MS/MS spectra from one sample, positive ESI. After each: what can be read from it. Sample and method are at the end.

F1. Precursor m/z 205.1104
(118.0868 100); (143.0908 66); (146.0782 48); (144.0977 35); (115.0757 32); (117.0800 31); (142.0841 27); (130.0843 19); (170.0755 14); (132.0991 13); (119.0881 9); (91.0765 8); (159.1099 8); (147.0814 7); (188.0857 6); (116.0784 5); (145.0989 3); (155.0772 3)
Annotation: Probably not a sample metabolite as such: calcium adduct ion, CaC6H19N3O2+. A better scan would help confirm this. Observed at 1.1 min.

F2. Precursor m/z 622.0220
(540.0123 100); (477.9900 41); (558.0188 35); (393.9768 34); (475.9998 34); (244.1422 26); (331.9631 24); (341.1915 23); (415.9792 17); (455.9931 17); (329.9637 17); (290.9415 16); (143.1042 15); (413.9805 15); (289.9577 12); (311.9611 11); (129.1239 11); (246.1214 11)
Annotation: Likely inorganic or metal-containing ion. A better scan would help confirm this. Observed at 2.4 min.

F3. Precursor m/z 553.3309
(244.1430 100); (211.1586 18); (245.1449 11); (147.0952 10); (183.1657 9); (227.1165 7); (310.2202 4) (C21H28NO+); (343.2049 3); (215.1529 3); (130.0699 2); (169.1501 2); (212.1607 2); (292.2130 2)
Annotation: Likely formula C26H44N6O7 ([M+H]+, ion C26H45N6O7+). A better scan would help confirm this. Observed at 2.5 min.
Possible structures for C26H44N6O7 [M+H]+ (probability): CC(C)CC(N)C(=O)N1CCCC1C(=O)NC(C(=O)N1CCCC1C(=O)NC(CCC(N)=O)C(=O)O)C(C)C 0.43 | CCC(C)C(N)C(=O)N1CCCC1C(=O)NC(C(=O)N1CCCC1C(=O)NC(CCC(N)=O)C(=O)O)C(C)C (in silico) 0.05 | not listed 0.52

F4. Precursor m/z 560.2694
(245.1284 100); (213.1729 16) (C10H21N4O+); (171.0963 15); (169.1145 15); (244.1449 14) (C14H18N3O+); (141.1219 13); (185.1781 13) (C9H21N4+); (217.1358 12) (C13H17N2O+); (201.1338 12) (C8H17N4O2+); (462.2337 12) (C22H32N5O6+ loss of C5H6O2); (246.1359 11); (229.1352 11) (C14H17N2O+); (129.1221 10); (120.1015 9) (C5H14NO2+); (392.1919 8); (219.1451 8) (C8H19N4O3+); (142.1253 7) (C8H16NO+); (226.1445 6) (C12H20NO3+)
Annotation: [M+H]+ of C27H37N5O8; probably CC(N)C(=O)N1CCCC1C(=O)NC(Cc1ccccc1)C(=O)N1CCCC1C(=O)NC(CCC(=O)O)C(=O)O or a near isomer. A better scan would help confirm this. Observed at 2.7 min.
Possible structures for C27H37N5O8 [M+H]+ (probability): CC(N)C(=O)N1CCCC1C(=O)NC(Cc1ccccc1)C(=O)N1CCCC1C(=O)NC(CCC(=O)O)C(=O)O 0.70 | not listed 0.30

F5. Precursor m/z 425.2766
(211.1593 100); (169.1507 72); (183.1650 41); (197.1432 36); (312.2018 14); (212.1597 13); (215.1511 12) (C9H19N4O2+); (116.0903 10); (310.2231 8); (120.1008 7); (198.1450 5); (184.1691 5); (170.1528 5); (98.0849 4); (229.1663 3); (213.1409 3); (263.1429 3); (155.1026 3)
Annotation: Likely formula C21H36N4O5 ([M+H]+, ion C21H37N4O5+). A better scan would help confirm this. Observed at 2.9 min.
Possible structures for C21H36N4O5 [M+H]+ (probability): CC(C)CC(N)C(=O)N1CCCC1C(=O)NC(C(=O)N1CCCC1C(=O)O)C(C)C (in silico) 0.13 | CCC(C)C(N)C(=O)N1CCCC1C(=O)NC(C(=O)N1CCCC1C(=O)O)C(C)C (in silico) 0.04 | not listed 0.83

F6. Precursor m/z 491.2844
(229.1682 100) (C10H21N4O2+); (136.0960 24); (235.1562 16); (230.1710 14); (245.1399 9); (244.1414 4); (236.1572 3); (426.2377 2); (129.1239 2); (183.1642 2)
Annotation: The ion is C25H39N4O6+. A better scan would help confirm this. Observed at 3.0 min.

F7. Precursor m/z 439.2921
(229.1685 100); (326.2168 56) (C21H28NO2+ loss of CH11N3O3); (183.1653 18); (211.1588 16); (230.1715 11); (327.2198 9); (98.0832 4); (126.0757 4); (212.1612 2)
Annotation: Likely formula C22H38N4O5 ([M+H]+, ion C22H39N4O5+). Likely class: Polypeptides. A better scan would help confirm this. Observed at 3.0 min.
Possible structures for C22H38N4O5 [M+H]+ (probability): CC(C)CC(N)C(=O)N1CCCC1C(=O)N1CCCC1C(=O)NC(CC(C)C)C(=O)O 0.10 | CCC(C)C(N)C(=O)N1CCCC1C(=O)N1CCCC1C(=O)NC(CC(C)C)C(=O)O (in silico) 0.05 | CCC(C)C(N)C(=O)N1CCCC1C(=O)N1CCCC1C(=O)NC(C(=O)O)C(C)CC (in silico) 0.04 | CCC(C)C(NC(=O)C1CCCN1C(=O)C1CCCN1C(=O)C(N)CC(C)C)C(=O)O (in silico) 0.03 | not listed 0.78

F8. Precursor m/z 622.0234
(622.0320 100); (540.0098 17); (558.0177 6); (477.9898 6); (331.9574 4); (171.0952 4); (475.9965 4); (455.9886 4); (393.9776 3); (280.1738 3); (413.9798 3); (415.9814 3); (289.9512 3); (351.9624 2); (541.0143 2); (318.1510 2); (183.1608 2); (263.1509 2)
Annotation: Likely inorganic or metal-containing ion. A better scan would help confirm this. Observed at 3.0 min.

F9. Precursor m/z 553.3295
(229.1677 100) (C10H21N4O2+); (326.2153 97); (200.1539 22); (327.2178 17); (230.1711 8); (228.1468 7) (C9H18N5O2+); (263.1483 6); (360.2012 5); (325.1918 4); (195.1284 3); (183.1333 3); (155.1319 3); (141.1237 3); (126.0743 2); (201.1495 2); (266.1573 2); (247.1269 2)
Annotation: Tentative composition C26H45N6O7+. A better scan would help confirm this. Observed at 3.1 min.

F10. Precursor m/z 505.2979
(229.1669 100) (C10H21N4O2+); (244.1782 94); (337.2298 77) (C22H29N2O+ loss of C4H12N2O5); (136.0954 68); (155.0994 55); (217.1462 47); (365.2242 38); (183.1635 35); (252.1448 26) (C10H22NO6+); (120.1007 26); (233.1395 23); (226.1690 20); (245.1449 20); (261.1372 19); (240.1810 17); (230.1680 12); (249.1736 12); (302.1753 10)
Annotation: Tentative composition C26H41N4O6+. A better scan would help confirm this. Observed at 3.3 min.

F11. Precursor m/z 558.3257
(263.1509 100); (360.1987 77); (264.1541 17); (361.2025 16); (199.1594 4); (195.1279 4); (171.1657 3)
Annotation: [M+H]+ of C29H43N5O6; a weak lead is CC(C)C(N)C(=O)NC(C(=O)N1CCCC1C(=O)N1CCCC1C(=O)NC(Cc1ccccc1)C(=O)O)C(C)C or something close to it. A better scan would help confirm this. Observed at 3.3 min.
Possible structures for C29H43N5O6 [M+H]+ (probability): CC(C)C(N)C(=O)NC(C(=O)N1CCCC1C(=O)N1CCCC1C(=O)NC(Cc1ccccc1)C(=O)O)C(C)C 0.69 | not listed 0.31

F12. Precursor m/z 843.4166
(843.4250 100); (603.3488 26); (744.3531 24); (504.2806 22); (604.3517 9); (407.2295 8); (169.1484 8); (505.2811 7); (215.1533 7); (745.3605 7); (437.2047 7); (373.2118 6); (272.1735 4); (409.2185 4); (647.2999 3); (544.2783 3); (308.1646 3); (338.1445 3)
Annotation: Likely formula C38H60N8O12 ([M+Na]+, ion C38H60N8NaO12+). This ion alone may not settle the call. Observed at 3.5 min.

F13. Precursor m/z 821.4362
(437.2072 100); (215.1522 85) (C9H19N4O2+); (409.2131 61); (169.1506 47); (338.1420 47); (272.1711 41); (385.2500 22); (438.2095 19); (550.2889 17); (410.2154 16); (581.3657 15); (216.1546 13); (367.2392 13); (607.3086 11); (197.1431 9); (155.0980 9); (310.2173 8); (339.1454 6)
Annotation: Likely formula C38H60N8O12 ([M+H]+, ion C38H61N8O12+). A better scan would help confirm this. Observed at 3.5 min.
Possible structures for C38H60N8O12 [M+H]+ (probability): CC(C)CC(NC(=O)C(NC(=O)C1CCCN1C(=O)C(CCC(=O)O)NC(=O)C1CCC(=O)N1)C(C)C)C(=O)NCC(=O)N1CCCC1C(=O)NC(C(=O)O)C(C)C (in silico) 0.16 | not listed 0.84

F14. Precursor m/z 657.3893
(360.1989 100) (C24H26NO2+); (263.1503 61); (361.2016 24); (199.1593 13); (264.1528 9); (171.1658 8); (197.1426 4); (296.2056 3); (195.1265 2); (362.2045 2)
Annotation: [M+H]+ of C34H52N6O7; probably CC(C)C(N)C(=O)NC(C(=O)NC(C(=O)N1CCCC1C(=O)N1CCCC1C(=O)NC(Cc1ccccc1)C(=O)O)C(C)C)C(C)C or a near isomer. Observed at 3.6 min.
Possible structures for C34H52N6O7 [M+H]+ (probability): CC(C)C(N)C(=O)NC(C(=O)NC(C(=O)N1CCCC1C(=O)N1CCCC1C(=O)NC(Cc1ccccc1)C(=O)O)C(C)C)C(C)C 0.76 | not listed 0.24

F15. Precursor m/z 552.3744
(229.1676 100) (C10H21N4O2+); (211.1576 36) (C10H19N4O+); (183.1639 22); (230.1694 13); (324.2364 6) (C15H34NO6+); (212.1600 5); (306.2258 5) (C15H32NO5+); (342.2449 3); (184.1660 3)
Annotation: Likely formula C28H49N5O6 ([M+H]+, ion C28H50N5O6+). A better scan would help confirm this. Observed at 3.9 min.
Possible structures for C28H49N5O6 [M+H]+ (probability): CCC(C)C(N)C(=O)N1CCCC1C(=O)NC(C(=O)N1CCCC1C(=O)NC(C(=O)O)C(C)CC)C(C)CC (in silico) 0.13 | CC(C)CC(N)C(=O)N1CCCC1C(=O)NC(CC(C)C)C(=O)N1CCCC1C(=O)NC(CC(C)C)C(=O)O 0.04 | not listed 0.83

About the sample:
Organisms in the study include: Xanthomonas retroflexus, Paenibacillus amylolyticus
Acquired on: microTOF LC
Study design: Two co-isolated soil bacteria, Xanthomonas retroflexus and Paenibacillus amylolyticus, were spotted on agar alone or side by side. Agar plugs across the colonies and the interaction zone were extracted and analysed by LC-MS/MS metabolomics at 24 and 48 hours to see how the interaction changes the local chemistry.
Run details: medium: 50% tryptic soy agar; extract: pooled methanol, butanol and ethyl acetate; time: 48 h
Study: Two-Species interaction through pH stabilisation
Accession: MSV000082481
